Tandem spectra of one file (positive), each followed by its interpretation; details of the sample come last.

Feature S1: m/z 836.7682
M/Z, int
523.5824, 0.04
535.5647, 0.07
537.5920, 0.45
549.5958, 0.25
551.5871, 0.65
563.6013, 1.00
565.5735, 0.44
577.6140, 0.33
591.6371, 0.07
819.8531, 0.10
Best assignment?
Best ion formula, uncertain: C52H102NO6+. A better scan would help confirm this. tR 28.1 min.
Annotated peaks: 523.5824: C36H75O+; 549.5958: C38H77O+

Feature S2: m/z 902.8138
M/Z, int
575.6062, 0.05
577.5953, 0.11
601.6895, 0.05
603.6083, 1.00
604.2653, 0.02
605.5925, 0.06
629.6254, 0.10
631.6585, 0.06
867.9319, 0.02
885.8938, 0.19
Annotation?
C57H108NO6+; most likely C57H104O6 as [M+NH4]+. No structure assigned. A better scan would help confirm this. tR 28.3 min.
Annotated peaks: 603.6083: C41H79O2+; 629.6254: C43H81O2+

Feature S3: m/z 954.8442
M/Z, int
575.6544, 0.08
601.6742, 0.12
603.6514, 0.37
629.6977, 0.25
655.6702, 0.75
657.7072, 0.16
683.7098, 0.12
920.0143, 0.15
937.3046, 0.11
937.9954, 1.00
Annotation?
The ion is C61H112NO6+. A better scan would help confirm this. tR 28.3 min.

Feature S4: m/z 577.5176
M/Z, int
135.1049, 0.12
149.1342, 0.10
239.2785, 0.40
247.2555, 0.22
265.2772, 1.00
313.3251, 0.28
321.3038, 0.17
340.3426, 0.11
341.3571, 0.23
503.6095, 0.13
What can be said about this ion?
Best ion formula, uncertain: C37H69O4+. Much of the strong signal is not assigned to this ion. tR 28.1 min.

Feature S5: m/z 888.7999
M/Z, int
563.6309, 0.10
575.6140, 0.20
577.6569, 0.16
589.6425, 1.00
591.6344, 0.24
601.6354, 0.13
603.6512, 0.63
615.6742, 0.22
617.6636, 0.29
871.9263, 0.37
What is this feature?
Best ion formula, uncertain: C56H106NO6+. A better scan would help confirm this. tR 28.1 min.

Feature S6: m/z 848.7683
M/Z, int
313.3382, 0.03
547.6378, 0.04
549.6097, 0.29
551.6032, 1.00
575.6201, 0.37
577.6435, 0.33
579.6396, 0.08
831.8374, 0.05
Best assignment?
Best ion formula, uncertain: C53H102NO6+. tR 28.0 min.

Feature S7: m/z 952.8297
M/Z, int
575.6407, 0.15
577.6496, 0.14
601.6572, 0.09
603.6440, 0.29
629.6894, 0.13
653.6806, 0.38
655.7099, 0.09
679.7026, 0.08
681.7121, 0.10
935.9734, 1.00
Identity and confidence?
Best ion formula, uncertain: C61H110NO6+. tR 28.1 min.

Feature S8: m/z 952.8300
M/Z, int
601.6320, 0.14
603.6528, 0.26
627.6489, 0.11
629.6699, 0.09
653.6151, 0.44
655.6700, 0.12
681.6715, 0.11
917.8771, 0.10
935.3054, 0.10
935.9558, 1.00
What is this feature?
Best ion formula, uncertain: C61H110NO6+. tR 27.9 min.

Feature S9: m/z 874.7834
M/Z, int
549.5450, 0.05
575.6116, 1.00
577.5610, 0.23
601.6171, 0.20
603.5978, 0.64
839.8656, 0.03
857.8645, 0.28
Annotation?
Best ion formula, uncertain: C55H104NO6+. tR 27.8 min.
Annotated peaks: 575.6116: C40H79O+

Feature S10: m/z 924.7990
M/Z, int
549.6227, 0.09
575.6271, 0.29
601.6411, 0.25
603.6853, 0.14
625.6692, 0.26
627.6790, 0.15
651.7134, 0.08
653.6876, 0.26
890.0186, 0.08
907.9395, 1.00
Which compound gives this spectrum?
Best ion formula, uncertain: C59H106NO6+. Much of the strong signal is not assigned to this ion. tR 27.6 min.

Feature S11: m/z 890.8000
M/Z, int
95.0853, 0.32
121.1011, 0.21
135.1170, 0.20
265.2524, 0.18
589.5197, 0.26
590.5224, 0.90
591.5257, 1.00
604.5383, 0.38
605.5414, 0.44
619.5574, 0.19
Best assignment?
Fragments with one fitting formula: 135.1170 C10H15+, 121.1011 C9H13+, 95.0853 C7H11+. Formula: undetermined. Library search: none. tR 28.0 min.

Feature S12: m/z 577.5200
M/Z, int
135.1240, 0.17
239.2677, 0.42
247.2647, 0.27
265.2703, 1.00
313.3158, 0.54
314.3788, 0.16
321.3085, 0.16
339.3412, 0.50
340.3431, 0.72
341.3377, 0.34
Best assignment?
The ion is C37H69O4+. A better scan would help confirm this. Much of the strong signal is not assigned to this ion. tR 27.9 min.

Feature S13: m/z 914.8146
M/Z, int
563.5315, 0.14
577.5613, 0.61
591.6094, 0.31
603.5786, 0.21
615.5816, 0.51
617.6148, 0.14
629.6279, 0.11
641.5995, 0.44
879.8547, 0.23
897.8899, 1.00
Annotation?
Best ion formula, uncertain: C58H108NO6+. tR 28.2 min.

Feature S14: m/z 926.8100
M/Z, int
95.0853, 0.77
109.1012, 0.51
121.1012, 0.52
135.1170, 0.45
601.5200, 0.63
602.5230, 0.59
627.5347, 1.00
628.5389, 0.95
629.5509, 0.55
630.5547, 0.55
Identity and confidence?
Fragments with one fitting formula: 135.1170 C10H15+, 121.1012 C9H13+, 109.1012 C8H13+, 95.0853 C7H11+. Formula: undetermined. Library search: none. tR 27.8 min.

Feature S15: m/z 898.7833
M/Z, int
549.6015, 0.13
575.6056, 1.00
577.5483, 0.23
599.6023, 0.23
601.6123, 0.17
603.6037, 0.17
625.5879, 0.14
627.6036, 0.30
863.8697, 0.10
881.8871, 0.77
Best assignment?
Best ion formula, uncertain: C57H104NO6+. tR 27.6 min.

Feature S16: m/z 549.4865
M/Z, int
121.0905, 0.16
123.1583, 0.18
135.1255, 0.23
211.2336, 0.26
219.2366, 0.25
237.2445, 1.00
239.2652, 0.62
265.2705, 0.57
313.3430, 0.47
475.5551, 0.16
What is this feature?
Best ion formula, uncertain: C35H65O4+. Much of the strong signal is not assigned to this ion. tR 27.7 min.

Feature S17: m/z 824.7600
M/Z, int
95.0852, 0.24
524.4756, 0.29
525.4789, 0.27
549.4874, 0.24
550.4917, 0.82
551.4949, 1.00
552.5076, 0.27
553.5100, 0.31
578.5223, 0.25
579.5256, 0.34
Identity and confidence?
Best ion formula, uncertain: C51H100NO6+. What was isolated is the M+2 isotope of that ion. tR 27.7 min.

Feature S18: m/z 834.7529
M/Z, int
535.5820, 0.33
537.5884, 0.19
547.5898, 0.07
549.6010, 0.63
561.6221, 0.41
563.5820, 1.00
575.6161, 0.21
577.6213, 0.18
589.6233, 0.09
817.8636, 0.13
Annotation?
The ion is C52H100NO6+. A better scan would help confirm this. tR 27.6 min.

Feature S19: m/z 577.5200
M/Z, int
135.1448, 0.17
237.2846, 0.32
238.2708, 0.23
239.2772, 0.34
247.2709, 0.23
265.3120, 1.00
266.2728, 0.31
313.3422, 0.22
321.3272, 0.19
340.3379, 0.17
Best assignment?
Best ion formula, uncertain: C37H69O4+. A better scan would help confirm this. Much of the strong signal is not assigned to this ion. tR 27.7 min.

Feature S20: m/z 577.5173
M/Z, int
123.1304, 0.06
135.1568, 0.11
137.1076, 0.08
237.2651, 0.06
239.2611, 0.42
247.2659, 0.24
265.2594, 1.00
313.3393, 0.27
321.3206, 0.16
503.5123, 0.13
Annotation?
Best ion formula, uncertain: C37H69O4+. A better scan would help confirm this. Much of the strong signal is not assigned to this ion. tR 28.2 min.

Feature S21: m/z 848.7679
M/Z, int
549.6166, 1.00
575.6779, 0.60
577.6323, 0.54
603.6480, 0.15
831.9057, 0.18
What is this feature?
Best ion formula, uncertain: C53H102NO6+. A better scan would help confirm this. tR 27.7 min.

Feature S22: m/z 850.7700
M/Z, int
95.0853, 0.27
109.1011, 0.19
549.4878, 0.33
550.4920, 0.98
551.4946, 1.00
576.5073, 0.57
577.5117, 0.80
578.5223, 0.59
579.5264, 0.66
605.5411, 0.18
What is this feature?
Fragments with one fitting formula: 109.1011 C8H13+, 95.0853 C7H11+. Formula: undetermined. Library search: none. tR 27.7 min.

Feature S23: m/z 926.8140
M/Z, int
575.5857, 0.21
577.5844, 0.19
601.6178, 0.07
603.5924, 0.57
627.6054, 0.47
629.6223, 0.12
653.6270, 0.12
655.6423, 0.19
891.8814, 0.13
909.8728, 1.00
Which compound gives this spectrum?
Best ion formula, uncertain: C59H108NO6+. A better scan would help confirm this. tR 28.0 min.

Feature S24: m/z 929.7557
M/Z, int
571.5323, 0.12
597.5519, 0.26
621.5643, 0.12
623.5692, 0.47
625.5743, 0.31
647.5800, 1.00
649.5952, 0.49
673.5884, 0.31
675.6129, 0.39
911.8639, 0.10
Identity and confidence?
The ion is C59H102NaO6+. A better scan would help confirm this. tR 27.7 min.

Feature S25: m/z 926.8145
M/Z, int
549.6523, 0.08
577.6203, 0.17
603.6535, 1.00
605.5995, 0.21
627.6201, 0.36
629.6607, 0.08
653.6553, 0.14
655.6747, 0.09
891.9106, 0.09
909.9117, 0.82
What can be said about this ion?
Best ion formula, uncertain: C59H108NO6+. tR 28.1 min.

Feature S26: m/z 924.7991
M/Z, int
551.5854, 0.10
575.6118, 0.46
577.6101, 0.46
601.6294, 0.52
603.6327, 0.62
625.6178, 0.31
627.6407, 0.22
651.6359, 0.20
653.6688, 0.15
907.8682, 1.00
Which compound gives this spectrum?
Best ion formula, uncertain: C59H106NO6+. tR 27.8 min.
Annotated peaks: 575.6118: C40H79O+; 601.6294: C42H81O+; 625.6178: C43H79NO+•

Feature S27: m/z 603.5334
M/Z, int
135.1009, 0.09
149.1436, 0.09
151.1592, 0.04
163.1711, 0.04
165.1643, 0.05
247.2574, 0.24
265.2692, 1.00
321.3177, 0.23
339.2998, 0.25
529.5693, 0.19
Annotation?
Best ion formula, uncertain: C39H71O4+. Much of the strong signal is not assigned to this ion. tR 28.2 min.

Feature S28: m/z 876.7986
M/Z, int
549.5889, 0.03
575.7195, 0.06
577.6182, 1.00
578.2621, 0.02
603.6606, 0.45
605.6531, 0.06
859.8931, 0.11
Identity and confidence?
The ion is C55H106NO6+. A better scan would help confirm this. tR 28.2 min.

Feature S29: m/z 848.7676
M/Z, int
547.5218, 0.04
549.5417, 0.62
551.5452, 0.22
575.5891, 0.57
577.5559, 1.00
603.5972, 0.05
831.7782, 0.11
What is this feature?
The ion is C53H102NO6+. A better scan would help confirm this. tR 27.9 min.

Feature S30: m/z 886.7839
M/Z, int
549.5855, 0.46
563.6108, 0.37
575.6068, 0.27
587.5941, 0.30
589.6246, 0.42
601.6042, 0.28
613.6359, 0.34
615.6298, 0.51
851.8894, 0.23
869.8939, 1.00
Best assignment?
Best ion formula, uncertain: C56H104NO6+. tR 27.7 min.

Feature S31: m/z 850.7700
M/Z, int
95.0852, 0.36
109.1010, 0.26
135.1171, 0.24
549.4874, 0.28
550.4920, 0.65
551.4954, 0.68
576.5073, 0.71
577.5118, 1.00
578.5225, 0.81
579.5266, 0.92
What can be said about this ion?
Fragments with one fitting formula: 135.1171 C10H15+, 109.1010 C8H13+, 95.0852 C7H11+. Formula: undetermined. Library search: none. tR 27.9 min.

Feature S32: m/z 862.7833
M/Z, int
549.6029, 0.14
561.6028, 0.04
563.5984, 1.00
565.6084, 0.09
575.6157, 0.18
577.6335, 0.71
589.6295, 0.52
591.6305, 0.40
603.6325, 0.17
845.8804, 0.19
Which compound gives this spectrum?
Best ion formula, uncertain: C54H104NO6+. tR 28.0 min.
Annotated peaks: 589.6295: C41H81O+

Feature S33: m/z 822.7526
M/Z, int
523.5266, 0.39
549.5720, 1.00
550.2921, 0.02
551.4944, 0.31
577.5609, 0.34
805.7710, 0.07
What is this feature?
Best ion formula, uncertain: C51H100NO6+. A better scan would help confirm this. tR 27.7 min.

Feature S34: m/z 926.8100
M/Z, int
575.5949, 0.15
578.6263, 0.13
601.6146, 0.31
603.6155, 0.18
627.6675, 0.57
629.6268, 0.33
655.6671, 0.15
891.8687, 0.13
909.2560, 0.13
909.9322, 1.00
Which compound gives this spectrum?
Best ion formula, uncertain: C59H106NO6+. What was isolated is the M+2 isotope of that ion. tR 27.8 min.

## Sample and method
Organism: Homo sapiens
Mass spectrometer: LTQ Orbitrap Velos
Preparation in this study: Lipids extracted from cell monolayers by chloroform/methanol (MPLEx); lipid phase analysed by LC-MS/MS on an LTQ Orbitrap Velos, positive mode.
Run details: material: hepatocarcinoma cell line cells; method: lipidomics LC-MS/MS positive mode, LTQ Orbitrap Velos; time: 48 h; treatment: mock infection (no virus); extract: chloroform/methanol lipid phase (MPLEx)
Title: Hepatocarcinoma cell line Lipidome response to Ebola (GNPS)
Keywords: omics, lipidomics, Ebola
Repository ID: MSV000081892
